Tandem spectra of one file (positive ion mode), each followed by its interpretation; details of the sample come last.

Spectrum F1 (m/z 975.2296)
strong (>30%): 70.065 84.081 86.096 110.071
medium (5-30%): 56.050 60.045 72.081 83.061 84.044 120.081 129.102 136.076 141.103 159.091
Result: Low-mass fragments fit 159.091 C10H11N2+, 141.103 C7H13N2O+, 136.076 C8H10NO+, 129.102 C6H13N2O+, 120.081 C8H10N+, 110.071 C5H8N3+, 86.096 C5H12N+, 84.081 C5H10N+, 84.044 C4H6NO+, 83.061 C4H7N2+, 72.081 C4H10N+, 70.065 C4H8N+, 60.045 C2H6NO+, 56.050 C3H6N+. No formula scored well. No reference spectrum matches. Eluted at 4.9 min.

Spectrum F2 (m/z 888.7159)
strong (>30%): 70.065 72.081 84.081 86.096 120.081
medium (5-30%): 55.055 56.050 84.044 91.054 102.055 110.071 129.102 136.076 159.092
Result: Low-mass fragments fit 159.092 C10H11N2+, 136.076 C8H10NO+, 129.102 C6H13N2O+, 120.081 C8H10N+, 110.071 C5H8N3+, 102.055 C4H8NO2+, 91.054 C7H7+, 86.096 C5H12N+, 84.081 C5H10N+, 84.044 C4H6NO+, 72.081 C4H10N+, 70.065 C4H8N+, 56.050 C3H6N+, 55.055 C4H7+. No formula scored well. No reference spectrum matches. Eluted at 4.9 min.

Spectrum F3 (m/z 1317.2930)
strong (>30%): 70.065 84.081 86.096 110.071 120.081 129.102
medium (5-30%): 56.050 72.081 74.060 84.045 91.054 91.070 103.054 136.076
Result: Low-mass fragments fit 136.076 C8H10NO+, 129.102 C6H13N2O+, 120.081 C8H10N+, 110.071 C5H8N3+, 103.054 C8H7+, 91.054 C7H7+, 86.096 C5H12N+, 84.081 C5H10N+, 84.045 C4H6NO+, 74.060 C3H8NO+, 72.081 C4H10N+, 70.065 C4H8N+, 56.050 C3H6N+. No formula scored well. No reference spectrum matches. Eluted at 4.9 min.

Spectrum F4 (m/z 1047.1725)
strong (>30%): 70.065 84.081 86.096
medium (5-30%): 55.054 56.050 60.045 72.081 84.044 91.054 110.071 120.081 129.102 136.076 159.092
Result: Low-mass fragments fit 159.092 C10H11N2+, 136.076 C8H10NO+, 129.102 C6H13N2O+, 120.081 C8H10N+, 110.071 C5H8N3+, 91.054 C7H7+, 86.096 C5H12N+, 84.081 C5H10N+, 84.044 C4H6NO+, 72.081 C4H10N+, 70.065 C4H8N+, 60.045 C2H6NO+, 56.050 C3H6N+, 55.054 C4H7+. No formula scored well. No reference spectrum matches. Eluted at 4.9 min.

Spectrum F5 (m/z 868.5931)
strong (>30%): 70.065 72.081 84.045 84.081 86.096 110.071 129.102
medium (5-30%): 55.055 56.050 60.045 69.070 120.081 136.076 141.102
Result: Low-mass fragments fit 141.102 C7H13N2O+, 136.076 C8H10NO+, 129.102 C6H13N2O+, 120.081 C8H10N+, 110.071 C5H8N3+, 86.096 C5H12N+, 84.081 C5H10N+, 84.045 C4H6NO+, 72.081 C4H10N+, 70.065 C4H8N+, 69.070 C5H9+, 60.045 C2H6NO+, 56.050 C3H6N+, 55.055 C4H7+. No formula scored well. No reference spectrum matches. Eluted at 4.9 min.

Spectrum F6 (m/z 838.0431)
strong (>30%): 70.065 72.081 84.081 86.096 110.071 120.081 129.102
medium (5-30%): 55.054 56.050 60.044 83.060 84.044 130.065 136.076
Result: Low-mass fragments fit 136.076 C8H10NO+, 130.065 C9H8N+, 120.081 C8H10N+, 110.071 C5H8N3+, 86.096 C5H12N+, 84.081 C5H10N+, 84.044 C4H6NO+, 83.060 C4H7N2+, 72.081 C4H10N+, 70.065 C4H8N+, 60.044 C2H6NO+, 56.050 C3H6N+, 55.054 C4H7+. No formula scored well. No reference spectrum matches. Eluted at 4.9 min.

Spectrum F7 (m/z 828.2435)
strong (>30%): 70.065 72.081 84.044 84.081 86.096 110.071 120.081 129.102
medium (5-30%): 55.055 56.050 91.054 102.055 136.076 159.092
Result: Low-mass fragments fit 159.092 C10H11N2+, 136.076 C8H10NO+, 129.102 C6H13N2O+, 120.081 C8H10N+, 110.071 C5H8N3+, 102.055 C4H8NO2+, 91.054 C7H7+, 86.096 C5H12N+, 84.081 C5H10N+, 84.044 C4H6NO+, 72.081 C4H10N+, 70.065 C4H8N+, 56.050 C3H6N+, 55.055 C4H7+. No formula scored well. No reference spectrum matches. Eluted at 4.9 min.

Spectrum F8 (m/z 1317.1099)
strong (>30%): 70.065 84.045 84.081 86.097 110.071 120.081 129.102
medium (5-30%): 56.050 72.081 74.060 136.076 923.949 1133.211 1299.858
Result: Low-mass fragments fit 136.076 C8H10NO+, 129.102 C6H13N2O+, 120.081 C8H10N+, 110.071 C5H8N3+, 86.097 C5H12N+, 84.081 C5H10N+, 84.045 C4H6NO+, 74.060 C3H8NO+, 72.081 C4H10N+, 70.065 C4H8N+, 56.050 C3H6N+. No formula scored well. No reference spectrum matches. Eluted at 4.9 min.

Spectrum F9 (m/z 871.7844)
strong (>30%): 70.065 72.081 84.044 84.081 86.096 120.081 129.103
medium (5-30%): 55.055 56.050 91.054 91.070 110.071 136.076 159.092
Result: Low-mass fragments fit 159.092 C10H11N2+, 136.076 C8H10NO+, 129.103 C6H13N2O+, 120.081 C8H10N+, 110.071 C5H8N3+, 91.054 C7H7+, 86.096 C5H12N+, 84.081 C5H10N+, 84.044 C4H6NO+, 72.081 C4H10N+, 70.065 C4H8N+, 56.050 C3H6N+, 55.055 C4H7+. No formula scored well. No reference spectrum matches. Eluted at 5.0 min.

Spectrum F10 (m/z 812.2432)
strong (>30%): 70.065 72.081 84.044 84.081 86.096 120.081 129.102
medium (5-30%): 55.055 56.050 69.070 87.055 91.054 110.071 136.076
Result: Low-mass fragments fit 136.076 C8H10NO+, 129.102 C6H13N2O+, 120.081 C8H10N+, 110.071 C5H8N3+, 91.054 C7H7+, 87.055 C3H7N2O+, 86.096 C5H12N+, 84.081 C5H10N+, 84.044 C4H6NO+, 72.081 C4H10N+, 70.065 C4H8N+, 69.070 C5H9+, 56.050 C3H6N+, 55.055 C4H7+. No formula scored well. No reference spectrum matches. Eluted at 4.9 min.

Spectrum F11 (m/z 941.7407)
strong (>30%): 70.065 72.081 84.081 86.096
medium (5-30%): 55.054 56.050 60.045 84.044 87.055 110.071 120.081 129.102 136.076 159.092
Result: Low-mass fragments fit 159.092 C10H11N2+, 136.076 C8H10NO+, 129.102 C6H13N2O+, 120.081 C8H10N+, 110.071 C5H8N3+, 87.055 C3H7N2O+, 86.096 C5H12N+, 84.081 C5H10N+, 84.044 C4H6NO+, 72.081 C4H10N+, 70.065 C4H8N+, 60.045 C2H6NO+, 56.050 C3H6N+, 55.054 C4H7+. No formula scored well. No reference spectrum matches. Eluted at 4.9 min.

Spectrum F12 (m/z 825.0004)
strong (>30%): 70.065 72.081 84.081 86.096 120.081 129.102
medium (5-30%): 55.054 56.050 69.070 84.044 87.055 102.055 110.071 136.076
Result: Low-mass fragments fit 136.076 C8H10NO+, 129.102 C6H13N2O+, 120.081 C8H10N+, 110.071 C5H8N3+, 102.055 C4H8NO2+, 87.055 C3H7N2O+, 86.096 C5H12N+, 84.081 C5H10N+, 84.044 C4H6NO+, 72.081 C4H10N+, 70.065 C4H8N+, 69.070 C5H9+, 56.050 C3H6N+, 55.054 C4H7+. No formula scored well. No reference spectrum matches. Eluted at 4.9 min.

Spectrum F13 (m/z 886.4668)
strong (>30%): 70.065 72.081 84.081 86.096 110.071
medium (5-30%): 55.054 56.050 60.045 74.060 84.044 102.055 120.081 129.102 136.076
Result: Low-mass fragments fit 136.076 C8H10NO+, 129.102 C6H13N2O+, 120.081 C8H10N+, 110.071 C5H8N3+, 102.055 C4H8NO2+, 86.096 C5H12N+, 84.081 C5H10N+, 84.044 C4H6NO+, 74.060 C3H8NO+, 72.081 C4H10N+, 70.065 C4H8N+, 60.045 C2H6NO+, 56.050 C3H6N+, 55.054 C4H7+. No formula scored well. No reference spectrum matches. Eluted at 4.9 min.

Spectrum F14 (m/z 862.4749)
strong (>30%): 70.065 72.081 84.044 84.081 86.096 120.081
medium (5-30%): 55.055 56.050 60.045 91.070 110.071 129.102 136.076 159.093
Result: Low-mass fragments fit 136.076 C8H10NO+, 129.102 C6H13N2O+, 120.081 C8H10N+, 110.071 C5H8N3+, 86.096 C5H12N+, 84.081 C5H10N+, 84.044 C4H6NO+, 72.081 C4H10N+, 70.065 C4H8N+, 60.045 C2H6NO+, 56.050 C3H6N+, 55.055 C4H7+. No formula scored well. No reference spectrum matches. Eluted at 4.9 min.

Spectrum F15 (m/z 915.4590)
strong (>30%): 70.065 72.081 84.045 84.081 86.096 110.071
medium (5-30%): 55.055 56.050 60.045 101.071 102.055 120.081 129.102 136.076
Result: Low-mass fragments fit 136.076 C8H10NO+, 129.102 C6H13N2O+, 120.081 C8H10N+, 110.071 C5H8N3+, 102.055 C4H8NO2+, 101.071 C4H9N2O+, 86.096 C5H12N+, 84.081 C5H10N+, 84.045 C4H6NO+, 72.081 C4H10N+, 70.065 C4H8N+, 60.045 C2H6NO+, 56.050 C3H6N+, 55.055 C4H7+. No formula scored well. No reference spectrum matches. Eluted at 4.9 min.

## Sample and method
Source: Mus musculus
Instrument: Q Exactive
Extract: 70% methanol
Material: cecum
Dataset: BAAT knockout mouse metabolome
